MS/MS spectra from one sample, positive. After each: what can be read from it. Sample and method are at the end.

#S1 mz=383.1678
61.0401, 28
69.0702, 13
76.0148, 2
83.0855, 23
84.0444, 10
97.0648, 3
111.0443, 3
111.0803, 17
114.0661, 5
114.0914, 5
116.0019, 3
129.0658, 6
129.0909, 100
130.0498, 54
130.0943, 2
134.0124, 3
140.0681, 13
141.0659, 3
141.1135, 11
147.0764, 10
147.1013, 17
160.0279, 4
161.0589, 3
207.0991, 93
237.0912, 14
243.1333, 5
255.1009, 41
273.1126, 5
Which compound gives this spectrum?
Small ions: 147.0764 C5H11N2O3+, 141.1135 C6H13N4+, 130.0498 C5H8NO3+, 129.0909 C7H13O2+, 129.0658 C5H9N2O2+, 114.0914 C6H12NO+, 111.0803 C7H11O+, 84.0444 C4H6NO+, 83.0855 C6H11+, 69.0702 C5H9+. Ranked ion formulas (unconfirmed): C15H23N6O6+ (score 0.11, explains 86%). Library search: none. Eluted at 108 s.

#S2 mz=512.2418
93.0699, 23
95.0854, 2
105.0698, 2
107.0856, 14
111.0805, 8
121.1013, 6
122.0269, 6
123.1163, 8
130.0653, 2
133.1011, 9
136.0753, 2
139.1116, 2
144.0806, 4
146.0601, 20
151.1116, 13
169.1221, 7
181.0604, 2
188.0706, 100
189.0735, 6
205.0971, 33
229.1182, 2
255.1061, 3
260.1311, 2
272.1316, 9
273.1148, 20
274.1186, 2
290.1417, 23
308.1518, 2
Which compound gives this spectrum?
Small ions: 151.1116 C10H15O+, 133.1011 C10H13+, 123.1163 C9H15+, 121.1013 C9H13+, 111.0805 C7H11O+, 107.0856 C8H11+, 93.0699 C7H9+. Ranked ion formulas (unconfirmed): C24H38N3O7S+ (score 0.35, explains 100%). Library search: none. Eluted at 52 s.

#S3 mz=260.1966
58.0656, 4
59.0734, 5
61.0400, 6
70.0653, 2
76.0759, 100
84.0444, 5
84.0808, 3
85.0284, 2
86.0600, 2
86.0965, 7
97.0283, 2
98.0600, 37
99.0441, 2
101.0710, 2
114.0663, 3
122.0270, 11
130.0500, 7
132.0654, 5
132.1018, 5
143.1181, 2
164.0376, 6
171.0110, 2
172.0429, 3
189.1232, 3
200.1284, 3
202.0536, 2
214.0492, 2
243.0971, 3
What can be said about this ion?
Tentative composition C12H26N3O3+. (p = 0.51). Eluted at 40 s.
Peak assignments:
- 132.1018 = C6H14NO2+ loss of C6H12N2O
- 132.0654 = C5H10NO3+ loss of C7H16N2
- 130.0500 = C5H8NO3+ loss of C7H18N2
- 98.0600 = C5H8NO+ loss of C7H18N2O2
- 86.0965 = C5H12N+ loss of C7H14N2O3
- 84.0444 = C4H6NO+ loss of C8H20N2O2
- 76.0759 = C3H10NO+ loss of C9H16N2O2
- 58.0656 = C3H8N+

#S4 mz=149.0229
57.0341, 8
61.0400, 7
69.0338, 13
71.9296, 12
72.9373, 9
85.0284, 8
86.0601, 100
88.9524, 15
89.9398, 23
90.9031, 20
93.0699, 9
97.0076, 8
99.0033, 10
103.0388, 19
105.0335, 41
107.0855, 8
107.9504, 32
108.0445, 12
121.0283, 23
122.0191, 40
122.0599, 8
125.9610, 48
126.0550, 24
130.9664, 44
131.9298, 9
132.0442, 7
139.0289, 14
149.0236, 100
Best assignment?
Tentative composition C8H5O3+. Possibly formed in the source. Eluted at 11 s.

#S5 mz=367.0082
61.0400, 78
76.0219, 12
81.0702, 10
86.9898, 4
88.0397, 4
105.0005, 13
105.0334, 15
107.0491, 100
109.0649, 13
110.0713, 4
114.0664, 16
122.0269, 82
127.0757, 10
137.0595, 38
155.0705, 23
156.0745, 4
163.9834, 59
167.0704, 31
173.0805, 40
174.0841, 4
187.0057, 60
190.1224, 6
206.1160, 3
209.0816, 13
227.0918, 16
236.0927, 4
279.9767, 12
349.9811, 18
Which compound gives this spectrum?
Neutral losses: NH3 to 349.9811. Small ions: 155.0705 C8H11O3+, 127.0757 C7H11O2+, 109.0649 C7H9O+, 107.0491 C7H7O+, 81.0702 C6H9+. Ranked ion formulas (unconfirmed): C14H12ClN4O2S2+ (score 0.46, explains 84%). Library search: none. Eluted at 85 s.

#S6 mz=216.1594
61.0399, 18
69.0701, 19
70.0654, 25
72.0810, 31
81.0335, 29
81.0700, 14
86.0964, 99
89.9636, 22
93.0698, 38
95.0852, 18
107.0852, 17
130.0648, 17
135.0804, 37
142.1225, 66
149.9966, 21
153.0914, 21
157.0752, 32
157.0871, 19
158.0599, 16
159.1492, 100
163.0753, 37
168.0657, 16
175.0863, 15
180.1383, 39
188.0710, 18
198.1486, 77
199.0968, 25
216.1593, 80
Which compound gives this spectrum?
Composition C11H22NO3+; not identified further. (p = 0.94). Eluted at 124 s.
Peak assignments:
- 216.1593 = C11H22NO3+ precursor
- 198.1486 = C11H20NO2+ loss of H2O
- 180.1383 = C11H18NO+ loss of 2 H2O
- 153.0914 = C9H13O2+ loss of C2H9NO
- 135.0804 = C9H11O+ loss of C2H11NO2
- 107.0852 = C8H11+ loss of C3H11NO3
- 95.0852 = C7H11+ loss of C4H11NO3
- 93.0698 = C7H9+ loss of C4H13NO3
- 81.0700 = C6H9+ loss of C5H13NO3
- 81.0335 = C5H5O+ loss of C6H17NO2
- 69.0701 = C5H9+ loss of C6H13NO3

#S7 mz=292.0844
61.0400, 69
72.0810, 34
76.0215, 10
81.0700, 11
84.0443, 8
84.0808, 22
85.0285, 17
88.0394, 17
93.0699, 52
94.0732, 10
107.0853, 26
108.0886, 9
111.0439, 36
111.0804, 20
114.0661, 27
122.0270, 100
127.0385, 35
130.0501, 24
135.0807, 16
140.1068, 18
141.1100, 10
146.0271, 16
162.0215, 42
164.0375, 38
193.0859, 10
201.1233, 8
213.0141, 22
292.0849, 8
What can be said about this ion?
Tentative composition C11H18NO6S+. Class: Carboxylic acids and derivatives. (p = 0.59). Eluted at 46 s.
Candidates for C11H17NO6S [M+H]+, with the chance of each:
- Hawkinsin, NC(CSC1CC(O)C=CC1(O)CC(=O)O)C(=O)O, p=0.21
- not listed, p=0.79
Peak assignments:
- 292.0849 = C11H18NO6S+ precursor
- 193.0859 = C11H13O3+ loss of H5NO3S
- 164.0375 = C5H10NO3S+ loss of C6H8O3
- 162.0215 = C5H8NO3S+ loss of C6H10O3
- 146.0271 = C5H8NO2S+ loss of C6H10O4
- 140.1068 = C8H14NO+ loss of C3H4O5S
- 135.0807 = C9H11O+ loss of C2H7NO5S
- 130.0501 = C5H8NO3+ loss of C6H10O3S
- 127.0385 = C6H7O3+ loss of C5H11NO3S
- 122.0270 = C3H8NO2S+ loss of C8H10O4
- 111.0804 = C7H11O+ loss of C4H7NO5S
- 111.0439 = C6H7O2+ loss of C5H11NO4S
- 107.0853 = C8H11+ loss of C3H7NO6S
- 93.0699 = C7H9+ loss of C4H9NO6S
- 88.0394 = C3H6NO2+
- 85.0285 = C4H5O2+
- 84.0808 = C5H10N+
- 84.0443 = C4H6NO+
- 81.0700 = C6H9+
- 76.0215 = C2H6NS+
- 72.0810 = C4H10N+

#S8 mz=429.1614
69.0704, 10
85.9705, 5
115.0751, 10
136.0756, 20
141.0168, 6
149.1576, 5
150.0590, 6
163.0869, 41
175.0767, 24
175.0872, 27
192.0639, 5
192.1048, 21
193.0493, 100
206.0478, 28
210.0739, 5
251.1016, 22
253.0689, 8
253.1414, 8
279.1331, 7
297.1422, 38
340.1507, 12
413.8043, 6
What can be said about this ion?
Small ions: 136.0756 C8H10NO+, 69.0704 C5H9+. Formula: undetermined. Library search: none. Eluted at 110 s.

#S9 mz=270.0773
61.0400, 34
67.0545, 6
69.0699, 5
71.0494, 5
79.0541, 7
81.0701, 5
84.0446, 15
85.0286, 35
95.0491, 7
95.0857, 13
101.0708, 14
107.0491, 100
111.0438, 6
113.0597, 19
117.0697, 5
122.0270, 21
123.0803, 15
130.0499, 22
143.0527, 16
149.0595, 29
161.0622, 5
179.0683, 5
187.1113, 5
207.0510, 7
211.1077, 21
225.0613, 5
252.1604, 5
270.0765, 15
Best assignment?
Tentative composition C15H12NO4+. (p = 0.60). Eluted at 109 s.
Peak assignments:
- 270.0765 = C15H12NO4+ precursor
- 149.0595 = C9H9O2+ loss of C6H3NO2
- 117.0697 = C9H9+ loss of C6H3NO4
- 111.0438 = C6H7O2+ loss of C9H5NO2
- 107.0491 = C7H7O+ loss of C8H5NO3
- 95.0491 = C6H7O+ loss of C9H5NO3
- 85.0286 = C4H5O2+ loss of C11H7NO2
- 84.0446 = C4H6NO+ loss of C11H6O3
- 79.0541 = C6H7+ loss of C9H5NO4
- 67.0545 = C5H7+

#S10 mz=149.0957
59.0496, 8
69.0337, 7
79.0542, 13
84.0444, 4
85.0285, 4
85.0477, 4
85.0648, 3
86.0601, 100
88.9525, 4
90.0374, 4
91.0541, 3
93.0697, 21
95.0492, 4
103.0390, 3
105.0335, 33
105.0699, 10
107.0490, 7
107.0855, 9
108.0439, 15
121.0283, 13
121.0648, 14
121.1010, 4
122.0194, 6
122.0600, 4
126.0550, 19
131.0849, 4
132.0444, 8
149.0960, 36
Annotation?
Tentative composition C10H13O+. Another ion of the same compound would help confirm this. Eluted at 111 s.

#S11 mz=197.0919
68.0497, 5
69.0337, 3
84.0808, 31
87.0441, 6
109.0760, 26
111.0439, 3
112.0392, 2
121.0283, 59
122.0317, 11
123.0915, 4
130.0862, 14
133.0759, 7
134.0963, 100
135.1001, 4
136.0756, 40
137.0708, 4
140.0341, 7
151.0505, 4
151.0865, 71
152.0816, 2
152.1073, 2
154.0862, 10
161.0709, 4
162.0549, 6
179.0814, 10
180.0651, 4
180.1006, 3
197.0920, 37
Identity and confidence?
Composition C9H13N2O3+; not identified further. (p = 0.99). Eluted at 53 s.
Peak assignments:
- 197.0920 = C9H13N2O3+ precursor
- 180.0651 = C9H10NO3+ loss of NH3
- 179.0814 = C9H11N2O2+ loss of H2O
- 162.0549 = C9H8NO2+ loss of H2O + NH3
- 161.0709 = C9H9N2O+ loss of 2 H2O
- 154.0862 = C8H12NO2+ loss of HNCO
- 151.0865 = C8H11N2O+ loss of CH2O2
- 151.0505 = C7H7N2O2+ loss of C2H6O
- 140.0341 = C6H6NO3+ loss of C3H7N
- 136.0756 = C8H10NO+ loss of CH3NO2
- 133.0759 = C8H9N2+ loss of CH2O2 + H2O
- 130.0862 = C6H12NO2+ loss of C3HNO
- 123.0915 = C7H11N2+ loss of C2H2O3
- 121.0283 = C7H5O2+ loss of C2H8N2O
- 109.0760 = C6H9N2+ loss of C3H4O3
- 87.0441 = C4H7O2+ loss of C5H6N2O
- 84.0808 = C5H10N+ loss of C4H3NO3
- 68.0497 = C4H6N+ loss of C5H7NO3

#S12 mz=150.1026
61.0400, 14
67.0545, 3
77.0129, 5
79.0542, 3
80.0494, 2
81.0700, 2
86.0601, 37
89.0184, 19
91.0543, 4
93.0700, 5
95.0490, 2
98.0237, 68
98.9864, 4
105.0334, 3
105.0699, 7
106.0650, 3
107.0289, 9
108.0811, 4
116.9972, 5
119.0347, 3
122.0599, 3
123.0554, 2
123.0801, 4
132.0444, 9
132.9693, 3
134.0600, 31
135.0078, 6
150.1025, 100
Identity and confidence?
Tentative composition C8H12N3+. Another ion of the same compound would help confirm this. Some main peaks are unassigned, so the spectrum may be mixed. Eluted at 72 s.

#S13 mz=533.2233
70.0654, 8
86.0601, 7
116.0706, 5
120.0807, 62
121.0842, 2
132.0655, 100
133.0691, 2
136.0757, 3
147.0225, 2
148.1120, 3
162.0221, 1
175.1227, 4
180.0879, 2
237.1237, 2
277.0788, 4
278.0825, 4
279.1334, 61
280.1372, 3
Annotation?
Small ions: 132.0655 C5H10NO3+, 120.0807 C8H10N+, 116.0706 C5H10NO2+, 86.0601 C4H8NO+, 70.0654 C4H8N+. Ranked ion formulas (unconfirmed): C25H33N4O9+ (score 0.09, explains 92%). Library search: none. Eluted at 37 s.

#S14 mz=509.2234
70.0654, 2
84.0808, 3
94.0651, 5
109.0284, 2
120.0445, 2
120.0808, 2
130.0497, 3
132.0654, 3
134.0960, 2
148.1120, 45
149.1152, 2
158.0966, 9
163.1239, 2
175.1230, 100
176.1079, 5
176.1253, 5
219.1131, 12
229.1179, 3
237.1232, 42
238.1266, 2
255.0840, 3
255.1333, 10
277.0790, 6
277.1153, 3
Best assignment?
Small ions: 158.0966 C11H12N+, 148.1120 C10H14N+, 94.0651 C6H8N+. Ranked ion formulas (unconfirmed): C23H33N4O9+ (score 0.08, explains 92%). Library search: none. Eluted at 38 s.

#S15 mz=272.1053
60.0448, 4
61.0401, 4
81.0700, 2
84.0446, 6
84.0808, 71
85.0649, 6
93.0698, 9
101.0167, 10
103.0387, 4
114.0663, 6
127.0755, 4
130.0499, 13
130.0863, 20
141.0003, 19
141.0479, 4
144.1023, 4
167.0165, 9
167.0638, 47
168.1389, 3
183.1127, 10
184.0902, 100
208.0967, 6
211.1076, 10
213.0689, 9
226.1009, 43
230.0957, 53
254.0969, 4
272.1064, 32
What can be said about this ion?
Ion C11H18N3O3S+, likely [M+H]+ of C11H17N3O3S; structure open. (p = 0.76). Eluted at 54 s.
Peak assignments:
- 272.1064 = C11H18N3O3S+ precursor
- 254.0969 = C11H16N3O2S+ loss of H2O
- 230.0957 = C9H16N3O2S+ loss of C2H2O
- 226.1009 = C10H16N3OS+ loss of CH2O2
- 213.0689 = C9H13N2O2S+ loss of C2H5NO
- 211.1076 = C10H15N2O3+ loss of CH3NS
- 208.0967 = C11H14NO3+ loss of H4N2S
- 184.0902 = C8H14N3S+ loss of C3H4O3
- 183.1127 = C9H15N2O2+ loss of C2H3NOS
- 167.0638 = C8H11N2S+ loss of C3H7NO3
- 167.0165 = C8H7O2S+ loss of C3H11N3O
- 141.0003 = C6H5O2S+ loss of C5H13N3O
- 130.0863 = C6H12NO2+ loss of C5H6N2OS
- 130.0499 = C5H8NO3+ loss of C6H10N2S
- 114.0663 = C4H8N3O+ loss of C7H10O2S
- 101.0167 = C3H5N2S+ loss of C8H13NO3
- 93.0698 = C7H9+ loss of C4H9N3O3S
- 85.0649 = C5H9O+ loss of C6H9N3O2S
- 84.0808 = C5H10N+ loss of C6H8N2O3S
- 84.0446 = C4H6NO+ loss of C7H12N2O2S

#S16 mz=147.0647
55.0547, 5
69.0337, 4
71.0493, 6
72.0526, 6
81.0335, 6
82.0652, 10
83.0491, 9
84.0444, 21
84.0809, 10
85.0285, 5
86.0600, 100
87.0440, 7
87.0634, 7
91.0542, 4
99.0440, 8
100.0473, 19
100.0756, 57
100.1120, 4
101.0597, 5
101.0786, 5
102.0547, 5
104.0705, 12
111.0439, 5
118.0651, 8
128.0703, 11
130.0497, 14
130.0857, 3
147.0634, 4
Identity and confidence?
Small ions: 99.0440 C5H7O2+, 87.0440 C4H7O2+, 86.0600 C4H8NO+, 85.0285 C4H5O2+, 84.0809 C5H10N+, 84.0444 C4H6NO+, 83.0491 C5H7O+, 82.0652 C5H8N+, 81.0335 C5H5O+, 71.0493 C4H7O+. Formula: undetermined. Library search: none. Eluted at 78 s.

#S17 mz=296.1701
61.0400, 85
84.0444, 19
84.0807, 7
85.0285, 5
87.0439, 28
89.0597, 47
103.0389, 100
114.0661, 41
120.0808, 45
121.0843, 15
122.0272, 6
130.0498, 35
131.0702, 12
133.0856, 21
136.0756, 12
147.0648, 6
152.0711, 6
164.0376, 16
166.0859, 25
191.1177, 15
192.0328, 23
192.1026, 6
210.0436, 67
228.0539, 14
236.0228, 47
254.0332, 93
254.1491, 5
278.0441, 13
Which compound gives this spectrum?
Tentative composition C12H26NO7+. Eluted at 89 s.

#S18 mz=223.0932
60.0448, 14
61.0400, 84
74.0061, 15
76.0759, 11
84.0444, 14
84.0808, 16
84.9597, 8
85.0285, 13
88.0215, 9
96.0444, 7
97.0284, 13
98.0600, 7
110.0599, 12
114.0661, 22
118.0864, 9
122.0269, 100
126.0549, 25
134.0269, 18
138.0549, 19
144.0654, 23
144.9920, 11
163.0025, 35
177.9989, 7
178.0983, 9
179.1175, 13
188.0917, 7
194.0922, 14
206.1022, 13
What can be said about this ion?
Composition C7H15N2O6+; not identified further. A better scan would help confirm this. Eluted at 20 s.

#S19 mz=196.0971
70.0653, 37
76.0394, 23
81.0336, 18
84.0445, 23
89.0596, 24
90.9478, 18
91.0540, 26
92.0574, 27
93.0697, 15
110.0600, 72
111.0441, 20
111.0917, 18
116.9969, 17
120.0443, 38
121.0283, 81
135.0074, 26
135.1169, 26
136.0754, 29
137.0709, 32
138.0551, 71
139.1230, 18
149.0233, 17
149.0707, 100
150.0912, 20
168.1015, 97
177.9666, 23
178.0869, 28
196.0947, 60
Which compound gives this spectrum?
Composition C10H14NO3+; not identified further. (p = 0.91). Eluted at 108 s.
Peak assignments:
- 196.0947 = C10H14NO3+ precursor
- 178.0869 = C10H12NO2+ loss of H2O
- 168.1015 = C9H14NO2+ loss of CO
- 150.0912 = C9H12NO+ loss of CH2O2
- 138.0551 = C7H8NO2+ loss of C3H6O
- 136.0754 = C8H10NO+ loss of C2H4O2
- 121.0283 = C7H5O2+ loss of C3H9NO
- 120.0443 = C7H6NO+ loss of C3H8O2
- 111.0441 = C6H7O2+ loss of C4H7NO
- 110.0600 = C6H8NO+ loss of C4H6O2
- 93.0697 = C7H9+ loss of C3H5NO3
- 91.0540 = C7H7+ loss of C3H7NO3
- 89.0596 = C4H9O2+ loss of C6H5NO
- 84.0445 = C4H6NO+ loss of C6H8O2
- 81.0336 = C5H5O+ loss of C5H9NO2
- 76.0394 = C2H6NO2+ loss of C8H8O
- 70.0653 = C4H8N+ loss of C6H6O3

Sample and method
Source: Homo sapiens
Instrument: Q Exactive
Sample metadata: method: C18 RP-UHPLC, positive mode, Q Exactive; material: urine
Study: IIN - Seed Urine Data
